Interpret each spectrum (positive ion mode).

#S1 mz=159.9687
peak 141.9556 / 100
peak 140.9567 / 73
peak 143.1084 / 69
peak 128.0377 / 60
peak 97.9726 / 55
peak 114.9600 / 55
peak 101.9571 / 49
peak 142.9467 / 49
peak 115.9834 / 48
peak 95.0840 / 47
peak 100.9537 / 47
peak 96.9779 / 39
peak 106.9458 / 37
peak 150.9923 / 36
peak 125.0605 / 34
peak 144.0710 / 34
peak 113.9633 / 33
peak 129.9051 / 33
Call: Reads as inorganic or metal-containing ion. RT = 175 s

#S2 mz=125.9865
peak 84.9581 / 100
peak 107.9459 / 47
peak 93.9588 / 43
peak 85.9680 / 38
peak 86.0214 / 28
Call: Reads as inorganic or metal-containing ion. RT = 233 s

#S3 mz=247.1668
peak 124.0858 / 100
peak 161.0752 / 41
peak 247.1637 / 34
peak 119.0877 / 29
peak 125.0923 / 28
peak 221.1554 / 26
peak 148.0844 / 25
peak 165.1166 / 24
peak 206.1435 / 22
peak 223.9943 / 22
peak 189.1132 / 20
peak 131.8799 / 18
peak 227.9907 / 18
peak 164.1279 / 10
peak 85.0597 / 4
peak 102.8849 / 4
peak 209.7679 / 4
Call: Tentative composition C12H19N6+. The call may need more than this one scan. Some main peaks are unassigned, so the spectrum may be mixed. RT = 374 s

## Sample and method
Organism or sample type: Montipora capitata
Acquired on: maXis
Run details: method: positive mode LC-MS, maXis
Project: Waiopae Positive LCMS profile
